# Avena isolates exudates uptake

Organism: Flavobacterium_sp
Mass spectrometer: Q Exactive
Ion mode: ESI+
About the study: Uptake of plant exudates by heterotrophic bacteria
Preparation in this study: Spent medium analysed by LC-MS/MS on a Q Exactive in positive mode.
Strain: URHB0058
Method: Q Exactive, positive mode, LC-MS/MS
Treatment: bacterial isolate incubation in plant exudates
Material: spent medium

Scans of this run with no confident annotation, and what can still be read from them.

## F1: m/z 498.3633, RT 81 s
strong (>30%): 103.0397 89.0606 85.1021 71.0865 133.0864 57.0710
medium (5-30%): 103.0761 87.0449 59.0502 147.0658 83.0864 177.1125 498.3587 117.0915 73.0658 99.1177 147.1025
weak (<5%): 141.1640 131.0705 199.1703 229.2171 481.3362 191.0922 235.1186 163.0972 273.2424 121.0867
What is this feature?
Low-mass fragments fit 147.1025 C7H15O3+, 103.0761 C5H11O2+, 103.0397 C4H7O3+, 99.1177 C7H15+, 89.0606 C4H9O2+, 87.0449 C4H7O2+, 85.1021 C6H13+, 83.0864 C6H11+, 73.0658 C4H9O+, 71.0865 C5H11+, 59.0502 C3H7O+, 57.0710 C4H9+. Possible markers: 89.0606 (polyethylene glycol unit). Formula: undetermined. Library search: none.

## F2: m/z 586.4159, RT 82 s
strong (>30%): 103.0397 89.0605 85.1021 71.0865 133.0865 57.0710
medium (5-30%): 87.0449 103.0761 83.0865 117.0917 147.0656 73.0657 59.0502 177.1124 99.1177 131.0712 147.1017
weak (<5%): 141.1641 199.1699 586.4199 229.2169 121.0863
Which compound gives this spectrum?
Low-mass fragments fit 131.0712 C6H11O3+, 103.0761 C5H11O2+, 103.0397 C4H7O3+, 99.1177 C7H15+, 89.0605 C4H9O2+, 87.0449 C4H7O2+, 85.1021 C6H13+, 83.0865 C6H11+, 73.0657 C4H9O+, 71.0865 C5H11+, 59.0502 C3H7O+, 57.0710 C4H9+. Possible markers: 89.0605 (polyethylene glycol unit). Formula: undetermined. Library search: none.

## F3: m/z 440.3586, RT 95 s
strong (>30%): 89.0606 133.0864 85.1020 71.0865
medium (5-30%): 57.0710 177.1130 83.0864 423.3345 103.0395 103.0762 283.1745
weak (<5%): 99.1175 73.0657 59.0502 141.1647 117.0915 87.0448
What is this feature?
Low-mass fragments fit 103.0762 C5H11O2+, 103.0395 C4H7O3+, 89.0606 C4H9O2+, 85.1020 C6H13+, 83.0864 C6H11+, 71.0865 C5H11+, 57.0710 C4H9+. Possible markers: 89.0606 (polyethylene glycol unit). Formula: undetermined. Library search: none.

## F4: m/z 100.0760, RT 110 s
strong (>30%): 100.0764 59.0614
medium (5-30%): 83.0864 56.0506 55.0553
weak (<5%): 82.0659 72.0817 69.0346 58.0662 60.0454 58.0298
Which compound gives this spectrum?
Low-mass fragments fit 82.0659 C5H8N+, 72.0817 C4H10N+, 59.0614 C2H7N2+, 56.0506 C3H6N+, 55.0553 C4H7+. Formula: undetermined. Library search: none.

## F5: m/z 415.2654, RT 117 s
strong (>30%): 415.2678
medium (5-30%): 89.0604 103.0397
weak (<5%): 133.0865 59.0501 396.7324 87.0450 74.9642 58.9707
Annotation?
Low-mass fragments fit 103.0397 C4H7O3+, 89.0604 C4H9O2+, 87.0450 C4H7O2+, 59.0501 C3H7O+. Possible markers: 89.0604 (polyethylene glycol unit). Formula: undetermined. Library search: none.

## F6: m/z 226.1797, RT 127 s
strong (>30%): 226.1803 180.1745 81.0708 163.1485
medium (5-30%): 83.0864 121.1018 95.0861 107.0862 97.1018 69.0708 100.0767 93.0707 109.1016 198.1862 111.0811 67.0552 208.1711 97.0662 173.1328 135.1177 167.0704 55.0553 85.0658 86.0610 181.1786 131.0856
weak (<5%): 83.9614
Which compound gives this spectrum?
Low-mass fragments fit 163.1485 C12H19+, 135.1177 C10H15+, 121.1018 C9H13+, 109.1016 C8H13+, 107.0862 C8H11+, 100.0767 C5H10NO+, 97.1018 C7H13+, 97.0662 C6H9O+, 95.0861 C7H11+, 93.0707 C7H9+, 86.0610 C4H8NO+, 85.0658 C5H9O+, 83.0864 C6H11+, 81.0708 C6H9+, 69.0708 C5H9+, 67.0552 C5H7+, 55.0553 C4H7+. Formula: undetermined. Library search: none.

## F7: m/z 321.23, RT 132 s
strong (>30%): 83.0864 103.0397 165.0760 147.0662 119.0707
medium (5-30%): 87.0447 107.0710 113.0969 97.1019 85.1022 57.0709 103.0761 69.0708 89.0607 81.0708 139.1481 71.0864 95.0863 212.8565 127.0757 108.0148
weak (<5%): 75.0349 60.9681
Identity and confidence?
Low-mass fragments fit 139.1481 C10H19+, 119.0707 C5H11O3+, 113.0969 C7H13O+, 107.0710 C4H11O3+, 103.0761 C5H11O2+, 103.0397 C4H7O3+, 97.1019 C7H13+, 95.0863 C7H11+, 89.0607 C4H9O2+, 87.0447 C4H7O2+, 85.1022 C6H13+, 83.0864 C6H11+, 81.0708 C6H9+, 71.0864 C5H11+, 69.0708 C5H9+, 57.0709 C4H9+. Formula: undetermined. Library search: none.

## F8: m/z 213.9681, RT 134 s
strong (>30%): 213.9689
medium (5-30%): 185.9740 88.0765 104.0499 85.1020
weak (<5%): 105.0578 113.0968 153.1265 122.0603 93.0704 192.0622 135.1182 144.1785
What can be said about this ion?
Formula: undetermined. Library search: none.
